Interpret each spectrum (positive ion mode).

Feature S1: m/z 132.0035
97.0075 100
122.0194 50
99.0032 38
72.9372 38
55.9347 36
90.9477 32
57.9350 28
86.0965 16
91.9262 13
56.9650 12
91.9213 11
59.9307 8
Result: Likely inorganic or metal-containing ion. A better scan would help confirm this. Eluted at 506 s.

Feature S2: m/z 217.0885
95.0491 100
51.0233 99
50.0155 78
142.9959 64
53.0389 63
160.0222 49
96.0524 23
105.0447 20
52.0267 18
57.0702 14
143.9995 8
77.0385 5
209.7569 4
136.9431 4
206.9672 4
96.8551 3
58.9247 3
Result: Candidate ion formulas, none certain: C10H17O3S+, score 0.20. Small ions: 95.0491 C6H7O+, 57.0702 C4H9+, 53.0389 C4H5+, 51.0233 C4H3+. Eluted at 504 s.

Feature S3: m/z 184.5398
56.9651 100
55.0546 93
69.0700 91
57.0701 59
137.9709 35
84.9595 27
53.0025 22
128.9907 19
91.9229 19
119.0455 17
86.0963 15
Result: No annotation. Eluted at 513 s.

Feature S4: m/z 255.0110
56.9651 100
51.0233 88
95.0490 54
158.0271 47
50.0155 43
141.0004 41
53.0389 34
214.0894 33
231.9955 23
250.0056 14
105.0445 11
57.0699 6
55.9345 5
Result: Small ions: 53.0389 C4H5+, 51.0233 C4H3+. Eluted at 512 s.

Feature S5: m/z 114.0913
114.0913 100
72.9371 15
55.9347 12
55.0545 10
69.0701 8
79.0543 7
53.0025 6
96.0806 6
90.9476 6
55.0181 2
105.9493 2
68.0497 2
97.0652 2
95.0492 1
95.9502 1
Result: The ion is C6H12NO+. Eluted at 511 s.
Peak assignments: 114.0913 precursor | 97.0652 C6H9O+ loss of NH3 | 96.0806 C6H10N+ loss of H2O | 79.0543 C6H7+ loss of H2O + NH3 | 69.0701 C5H9+ loss of CH3NO | 68.0497 C4H6N+ loss of C2H6O | 55.0545 C4H7+ loss of C2H5NO | 55.0181 C3H3O+ loss of C3H9N | 53.0025 C3HO+ loss of C3H11N

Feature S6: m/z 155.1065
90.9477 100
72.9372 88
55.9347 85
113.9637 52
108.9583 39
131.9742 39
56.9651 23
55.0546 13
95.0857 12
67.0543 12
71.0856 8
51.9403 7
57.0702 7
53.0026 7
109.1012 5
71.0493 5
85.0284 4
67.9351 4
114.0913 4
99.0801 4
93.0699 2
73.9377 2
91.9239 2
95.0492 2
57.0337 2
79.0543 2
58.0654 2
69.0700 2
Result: Tentative composition C9H15O2+. Much of the strong signal is not assigned to this ion. Eluted at 510 s.

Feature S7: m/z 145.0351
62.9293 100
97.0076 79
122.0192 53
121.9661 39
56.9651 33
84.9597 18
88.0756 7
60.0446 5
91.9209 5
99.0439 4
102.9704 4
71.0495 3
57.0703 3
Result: Unassigned. Eluted at 512 s.

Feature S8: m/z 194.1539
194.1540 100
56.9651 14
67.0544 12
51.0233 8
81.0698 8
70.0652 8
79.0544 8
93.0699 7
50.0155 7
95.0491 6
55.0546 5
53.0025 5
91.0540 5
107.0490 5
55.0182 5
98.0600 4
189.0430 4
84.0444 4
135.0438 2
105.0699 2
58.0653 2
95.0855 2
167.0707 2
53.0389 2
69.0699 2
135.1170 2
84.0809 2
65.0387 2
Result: Tentative composition C12H20NO+. Eluted at 513 s.
Peak assignments: 194.1540 precursor | 135.1170 C10H15+ loss of C2H5NO | 107.0490 C7H7O+ loss of C5H13N | 105.0699 C8H9+ loss of C4H11NO | 98.0600 C5H8NO+ loss of C7H12 | 95.0855 C7H11+ loss of C5H9NO | 95.0491 C6H7O+ loss of C6H13N | 93.0699 C7H9+ | 91.0540 C7H7+ | 84.0809 C5H10N+ | 84.0444 C4H6NO+ | 81.0698 C6H9+ | 79.0544 C6H7+ | 70.0652 C4H8N+ | 69.0699 C5H9+ | 67.0544 C5H7+ | 65.0387 C5H5+ | 58.0653 C3H8N+ | 55.0546 C4H7+ | 55.0182 C3H3O+ | 53.0389 C4H5+ | 53.0025 C3HO+ | 51.0233 C4H3+ | 50.0155 C4H2+•

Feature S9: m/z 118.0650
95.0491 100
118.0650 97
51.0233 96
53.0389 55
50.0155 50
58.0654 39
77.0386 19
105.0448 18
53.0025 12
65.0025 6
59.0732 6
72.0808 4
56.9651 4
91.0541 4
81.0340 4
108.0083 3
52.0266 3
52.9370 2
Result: The ion is C8H8N+. Eluted at 505 s.
Peak assignments: 118.0650 precursor | 91.0541 C7H7+ loss of HCN | 77.0386 C6H5+ loss of C2H3N | 53.0389 C4H5+ loss of C4H3N | 51.0233 C4H3+ loss of C4H5N | 50.0155 C4H2+•

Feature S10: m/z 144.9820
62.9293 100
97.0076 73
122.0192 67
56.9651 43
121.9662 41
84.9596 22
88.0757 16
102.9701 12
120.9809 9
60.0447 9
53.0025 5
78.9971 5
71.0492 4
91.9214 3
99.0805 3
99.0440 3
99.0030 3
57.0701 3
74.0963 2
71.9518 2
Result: Not annotated. Eluted at 513 s.

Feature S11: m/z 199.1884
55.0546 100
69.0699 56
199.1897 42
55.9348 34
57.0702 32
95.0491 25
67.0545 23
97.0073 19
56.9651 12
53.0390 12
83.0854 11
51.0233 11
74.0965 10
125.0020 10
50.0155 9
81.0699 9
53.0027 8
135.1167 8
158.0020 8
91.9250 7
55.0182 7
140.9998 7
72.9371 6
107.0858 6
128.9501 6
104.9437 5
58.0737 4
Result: The ion is C12H24NO+. The selected precursor is its M+1 isotope peak. Eluted at 510 s.

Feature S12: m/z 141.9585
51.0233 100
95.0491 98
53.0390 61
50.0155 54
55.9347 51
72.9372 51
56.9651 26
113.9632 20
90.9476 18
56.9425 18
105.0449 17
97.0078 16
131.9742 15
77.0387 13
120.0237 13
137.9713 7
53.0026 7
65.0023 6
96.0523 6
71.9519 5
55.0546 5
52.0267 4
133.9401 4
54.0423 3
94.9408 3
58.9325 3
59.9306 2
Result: Likely iron adduct ion: FeC3H4NO2+. Eluted at 504 s.

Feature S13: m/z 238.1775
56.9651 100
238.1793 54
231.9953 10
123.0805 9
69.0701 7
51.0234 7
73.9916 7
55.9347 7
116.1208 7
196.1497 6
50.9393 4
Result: Small ions: 69.0701 C5H9+. Eluted at 507 s.

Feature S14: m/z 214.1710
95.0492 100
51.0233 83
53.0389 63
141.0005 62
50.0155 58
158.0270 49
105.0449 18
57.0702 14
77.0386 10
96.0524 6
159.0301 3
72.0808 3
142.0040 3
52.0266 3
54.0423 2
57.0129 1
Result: No confident match or formula. Eluted at 513 s.

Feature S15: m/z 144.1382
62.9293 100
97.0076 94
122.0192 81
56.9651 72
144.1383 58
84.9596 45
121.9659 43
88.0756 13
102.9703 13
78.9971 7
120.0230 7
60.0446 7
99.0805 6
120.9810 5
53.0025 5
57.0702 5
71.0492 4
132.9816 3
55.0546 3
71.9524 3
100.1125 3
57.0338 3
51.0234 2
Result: Likely formula C8H17NO ([M+H]+, ion C8H18NO+). Much of the strong signal is not assigned to this ion. Eluted at 505 s.

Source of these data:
Species: Homo sapiens
Instrument: Q Exactive
Material: plasma
Clinical group: first episode psychosis
Dataset: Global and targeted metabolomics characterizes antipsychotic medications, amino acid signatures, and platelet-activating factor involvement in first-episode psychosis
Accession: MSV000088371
